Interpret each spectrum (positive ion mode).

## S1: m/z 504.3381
strong (>30%): 89.0594 [C4H9O2+] 133.0857 [C6H13O3+]
medium (5-30%): 87.0438 [C4H7O2+] 107.0700 [C4H11O3+] 134.0891 177.1119 [C8H17O4+]
weak (<5%): 90.0627 131.0703 175.0966 221.1383 459.2790
Annotation: [M+NH4]+ of C22H46O11; best candidate, uncertain: CCOCCOCCOCCOCCOCCOCCOCCOCCOCCOCCO. tR 3.7 min.
Chance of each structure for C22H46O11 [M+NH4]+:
- 64% CCOCCOCCOCCOCCOCCOCCOCCOCCOCCOCCO
- 3% OCCOCCOCCOCCOCCCCOCCOCCOCCOCCOCCO
- 33% something else

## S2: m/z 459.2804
strong (>30%): 89.0593 [C4H9O2+ (*CCOCCO)] 133.0856 [C6H13O3+ (*CCOCCOCCO)]
medium (5-30%): 87.0438 [C4H7O2+] 107.0699 [C4H11O3+ (*OCCOCCO)] 177.1119 [C8H17O4+ (*CCOCCOCCOCCO)]
weak (<5%): 90.0625 131.0702 134.0889
Annotation: [M+H]+ of C20H42O11, probably decaethylene glycol, OCCOCCOCCOCCOCCOCCOCCOCCOCCOCCO. tR 3.7 min.
Chance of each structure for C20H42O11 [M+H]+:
- 72% decaethylene glycol, OCCOCCOCCOCCOCCOCCOCCOCCOCCOCCO
- 28% something else

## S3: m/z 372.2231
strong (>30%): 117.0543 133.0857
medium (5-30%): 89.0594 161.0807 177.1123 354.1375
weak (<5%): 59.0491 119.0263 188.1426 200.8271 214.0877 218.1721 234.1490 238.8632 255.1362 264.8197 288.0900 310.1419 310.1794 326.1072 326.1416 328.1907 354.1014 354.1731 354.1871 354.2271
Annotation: Formula candidates: C15H34NO9+ 0.65. Assuming C15H34NO9+: assigned ions: 177.1123 C8H17O4+, 161.0807 C7H13O4+, 133.0857 C6H13O3+, 117.0543 C5H9O3+, 89.0594 C4H9O2+. tR 3.7 min.

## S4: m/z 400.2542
strong (>30%): 117.0544 [C5H9O3+] 133.0858 [C6H13O3+]
medium (5-30%): 89.0593 [C4H9O2+] 152.0559 161.0809 [C7H13O4+] 177.1124 [C8H17O4+] 354.1425 355.1276 355.1957 [C15H31O9+ loss of C2H7N] 382.1312 382.1802 382.2183 400.2483 [C17H38NO9+ precursor]
weak (<5%): 65.9287 103.0385 [C4H7O3+] 131.0699 209.1348 217.0845 255.1010 263.1395 308.1850 337.1237 364.1382 364.1721 365.1205 372.1462 383.1228 383.1587
Annotation: Ion C17H38NO9+, likely [M+NH4]+ of C17H34O9; structure open. tR 3.7 min.
Chance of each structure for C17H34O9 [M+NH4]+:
- 50% CCOCCOCCOCCOCCOCCOCCOCC(=O)OC
- 14% CCOC(=O)CCOCCOCCOCCOCCOCCOCCO
- 36% something else

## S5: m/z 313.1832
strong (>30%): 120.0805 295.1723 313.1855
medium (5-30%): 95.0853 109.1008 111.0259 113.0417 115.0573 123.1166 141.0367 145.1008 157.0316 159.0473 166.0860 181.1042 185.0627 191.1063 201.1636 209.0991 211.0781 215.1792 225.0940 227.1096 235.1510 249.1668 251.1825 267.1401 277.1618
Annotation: Neutral losses: H2O to 295.1723, 2 H2O to 277.1618, CH2O2 + H2O to 249.1668. Small ions: 123.1166 C9H15+, 109.1008 C8H13+, 95.0853 C7H11+. tR 3.9 min.

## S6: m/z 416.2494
strong (>30%): 117.0542 [C5H9O3+] 133.0855 [C6H13O3+] 416.2495 [C17H38NO10+ precursor]
medium (5-30%): 89.0592 [C4H9O2+] 104.1066 161.0803 [C7H13O4+] 177.1114 [C8H17O4+] 398.1655
weak (<5%): 59.0492 87.0438 220.1331 273.1237 356.1205 370.1669 371.1620
Annotation: [M+NH4]+ of C17H34O10; best candidate, uncertain: COC(=O)COCCOCCOCCOCCOCCOCCOCCO. Class: Carboxylic acids and derivatives. tR 3.9 min.
Chance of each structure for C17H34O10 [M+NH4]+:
- 69% COC(=O)COCCOCCOCCOCCOCCOCCOCCO
- 4% O=C(O)CCOCCOCCOCCOCCOCCOCCOCCO
- 27% something else

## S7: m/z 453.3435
strong (>30%): 435.3326 [C24H43N4O3+ loss of H2O] 453.3430 [C24H45N4O4+ precursor]
medium (5-30%): 209.1647 [C12H21N2O+] 228.1594 [C12H22NO3+] 322.2486 [C18H32N3O2+ loss of C6H13NO2] 323.2527 340.2585 [C18H34N3O3+ loss of C6H11NO] 436.3357
weak (<5%): 114.0912 226.1914 227.1756 339.2754
Annotation: [M+H]+ of C24H44N4O4; best candidate, uncertain: O=C1CCCCCNC(=O)CCCCCNC(=O)CCCCCNC(=O)CCCCCN1. tR 3.9 min.
Chance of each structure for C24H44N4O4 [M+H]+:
- 65% O=C1CCCCCNC(=O)CCCCCNC(=O)CCCCCNC(=O)CCCCCN1
- 35% something else

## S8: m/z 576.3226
strong (>30%): 103.0387 [C4H7O3+]
medium (5-30%): 87.0437 [C4H7O2+] 89.0594 [C4H9O2+] 103.0750 [C5H11O2+] 131.0701 [C6H11O3+] 133.0857 [C6H13O3+] 147.0650 [C6H11O4+] 163.0963 [C7H15O4+] 207.1225 [C9H19O5+] 235.1172 [C10H19O6+]
weak (<5%): 104.0420 107.0699 121.0857 147.1012 175.0962 177.1117 191.0911 [C8H15O5+]
Annotation: [M+NH4]+ of C24H46O14; a weak lead is COC(=O)CCOCCOCCOCCOCCOCCOCCOCCOCCOCCOCC(=O)O or something close to it. Class: Carboxylic acids and derivatives. tR 4.0 min.
Chance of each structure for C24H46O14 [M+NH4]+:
- 27% COC(=O)CCOCCOCCOCCOCCOCCOCCOCCOCCOCCOCC(=O)O
- 14% O=CCOCCOCCOCCOCCOCCOCCOCCOCCOCCOCCOCC(=O)O
- 14% CC(=O)OCCOCCOCCOCCOCCOCCOCCOCCOCCOCCOCC(=O)O
- 4% COC(=O)COCCOCCOCCOCCOCCOCCOCCOCCOCCOCC(=O)OC
- 41% something else

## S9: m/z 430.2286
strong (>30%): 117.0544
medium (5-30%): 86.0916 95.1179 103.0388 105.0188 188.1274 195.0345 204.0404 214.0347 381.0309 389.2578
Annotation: Small ions: 117.0544 C5H9O3+, 103.0388 C4H7O3+. tR 4.0 min.

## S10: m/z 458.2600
strong (>30%): 103.0383 [C4H7O3+] 117.0542 [C5H9O3+] 458.2601 [C19H40NO11+ precursor]
medium (5-30%): 50.9172 70.9757 88.9640 89.0597 [C4H9O2+] 118.0576 147.0649 [C6H11O4+] 161.0812 [C7H13O4+] 183.9245 214.0589 243.9850 279.7969 311.6808 421.7669 441.1566
weak (<5%): 55.9355 92.9134 104.0225 109.9662 161.1673 281.3242 332.2554
Annotation: Tentative composition C19H40NO11+. This scan alone may not settle the call. tR 4.0 min.
Chance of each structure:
- 8% NOCCOCCOCCOCCOCCOCCOCCOCCOCCC(=O)O as [M+H]+
- 3% COC(=O)COCCOCCOCCOCCOCCOCCOCCOC(C)=O as [M+NH4]+
- 89% something else

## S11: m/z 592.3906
strong (>30%): 89.0593 [C4H9O2+] 133.0855 [C6H13O3+]
medium (5-30%): 87.0437 [C4H7O2+] 107.0698 [C4H11O3+] 131.0699 [C6H11O3+] 134.0888 177.1117 [C8H17O4+]
weak (<5%): 90.0625 175.0956 178.1145 221.1375
Annotation: Ion C26H58NO13+, likely [M+NH4]+ of C26H54O13; structure open. tR 4.0 min.
Chance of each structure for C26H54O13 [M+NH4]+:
- 43% CCOCCOCCOCCOCCOCCOCCOCCOCCOCCOCCOCCOCCO
- 5% OCCOCCOCCOCCOCCOCCCCOCCOCCOCCOCCOCCOCCO
- 52% something else

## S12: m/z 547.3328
strong (>30%): 89.0593 [C4H9O2+ (*CCOCCO)] 133.0856 [C6H13O3+ (*CCOCCOCCO)]
medium (5-30%): 87.0436 [C4H7O2+] 107.0699 [C4H11O3+ (*OCCOCCO)] 177.1121 [C8H17O4+ (*CCOCCOCCOCCO)]
weak (<5%): 130.0858 131.0705 236.1491 529.1592 529.2142
Annotation: [M+H]+ of C24H50O13, probably dodecaethylene glycol, OCCOCCOCCOCCOCCOCCOCCOCCOCCOCCOCCOCCO. tR 4.0 min.
Chance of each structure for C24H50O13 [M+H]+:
- 84% dodecaethylene glycol, OCCOCCOCCOCCOCCOCCOCCOCCOCCOCCOCCOCCO
- 16% something else

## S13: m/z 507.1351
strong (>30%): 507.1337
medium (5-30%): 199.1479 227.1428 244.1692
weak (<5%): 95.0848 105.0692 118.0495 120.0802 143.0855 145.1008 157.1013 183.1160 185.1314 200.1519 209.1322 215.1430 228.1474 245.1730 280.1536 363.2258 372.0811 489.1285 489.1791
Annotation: Formula candidates: C17H29N2NaO12P+ 0.09. Small ions: 143.0855 C11H11+, 118.0495 C4H8NO3+. tR 4.0 min.

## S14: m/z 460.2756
strong (>30%): 117.0544 [C5H9O3+] 133.0858 [C6H13O3+ (*CCOCCOCCO)]
medium (5-30%): 89.0594 [C4H9O2+ (*CCOCCO)] 161.0808 [C7H13O4+] 177.1121 [C8H17O4+ (*CCOCCOCCOCCO)]
weak (<5%): 59.0489 87.0438 118.0577 131.0703 460.2725 [C19H42NO11+ precursor]
Annotation: [M+NH4]+ of C19H38O11, probably COC(=O)COCCOCCOCCOCCOCCOCCOCCOCCO. Class: Carboxylic acids and derivatives. tR 4.1 min.
Chance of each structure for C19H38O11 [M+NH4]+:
- 74% COC(=O)COCCOCCOCCOCCOCCOCCOCCOCCO
- 5% O=C(O)CCOCCOCCOCCOCCOCCOCCOCCOCCO
- 21% something else

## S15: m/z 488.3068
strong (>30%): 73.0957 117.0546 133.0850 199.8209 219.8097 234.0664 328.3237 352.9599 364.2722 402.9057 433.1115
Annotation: The ion is C21H46NO11+. This scan alone may not settle the call. tR 4.1 min.

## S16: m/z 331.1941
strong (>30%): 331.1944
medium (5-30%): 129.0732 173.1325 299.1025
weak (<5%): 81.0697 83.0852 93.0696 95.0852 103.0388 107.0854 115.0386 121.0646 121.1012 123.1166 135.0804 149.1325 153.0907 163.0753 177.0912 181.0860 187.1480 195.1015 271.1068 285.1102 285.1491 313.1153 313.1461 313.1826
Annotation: Neutral losses: H2O to 313.1826. Small ions: 173.1325 C13H17+, 153.0907 C9H13O2+, 149.1325 C11H17+, 123.1166 C9H15+, 121.1012 C9H13+, 121.0646 C8H9O+, 115.0386 C5H7O3+, 107.0854 C8H11+, 103.0388 C4H7O3+, 95.0852 C7H11+, 93.0696 C7H9+, 83.0852 C6H11+, 81.0697 C6H9+. tR 4.3 min.

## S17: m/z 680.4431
strong (>30%): 89.0593 [C4H9O2+] 133.0856 [C6H13O3+]
medium (5-30%): 87.0436 [C4H7O2+] 107.0706 [C4H11O3+] 131.0700 [C6H11O3+] 175.0967 [C8H15O4+] 177.1120 [C8H17O4+] 184.0742 [C12H10NO+]
weak (<5%): 86.0966 103.0390 [C4H7O3+] 136.1615 149.9875 151.0963 159.1008 194.2392 205.0712 260.8420 268.2072 451.2198 494.6562 569.4975 577.3673 660.4018
Annotation: Ion C30H66NO15+, likely [M+NH4]+ of C30H62O15; structure open. tR 4.3 min.
Chance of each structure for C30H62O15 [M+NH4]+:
- 43% CCOCCOCCOCCOCCOCCOCCOCCOCCOCCOCCOCCOCCOCCOCCO
- 17% OCCOCCOCCOCCOCCOCCOCCCCOCCOCCOCCOCCOCCOCCOCCO
- 40% something else

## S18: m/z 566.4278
strong (>30%): 548.4160 [C30H54N5O4+ loss of H2O] 566.4261 [C30H56N5O5+ precursor]
medium (5-30%): 62.9364 209.1646 [C12H21N2O+] 228.1590 [C12H22NO3+] 322.2485 [C18H32N3O2+] 341.2429 [C18H33N2O4+] 435.3324 [C24H43N4O3+ loss of C6H13NO2] 453.3430 [C24H45N4O4+ loss of C6H11NO]
weak (<5%): 60.9353 96.0811 114.0911 [C6H12NO+] 226.1913 227.1756 321.2659 323.2537 339.2744 [C18H35N4O2+] 340.2597 436.3339 452.3602 549.4181
Annotation: Ion C30H56N5O5+, likely [M+H]+ of C30H55N5O5; structure open. tR 4.4 min.
Chance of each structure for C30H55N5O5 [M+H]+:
- 45% O=C1CCCCCNC(=O)CCCCCNC(=O)CCCCCNC(=O)CCCCCNC(=O)CCCCCN1
- 55% something else

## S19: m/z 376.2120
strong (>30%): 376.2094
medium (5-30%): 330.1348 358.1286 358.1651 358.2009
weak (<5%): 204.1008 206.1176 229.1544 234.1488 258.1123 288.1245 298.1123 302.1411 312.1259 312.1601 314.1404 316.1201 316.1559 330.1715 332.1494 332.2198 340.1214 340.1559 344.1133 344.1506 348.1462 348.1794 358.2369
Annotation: Likely metal adduct ion. tR 4.4 min.

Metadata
Source given for the study: environmental samples
MS platform: LTQ Orbitrap Elite
Material: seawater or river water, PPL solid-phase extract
Data set: IB2020 Ocean-Air transport Non-targted MS/MS pos/neg mode (Full Dataset)
Tags: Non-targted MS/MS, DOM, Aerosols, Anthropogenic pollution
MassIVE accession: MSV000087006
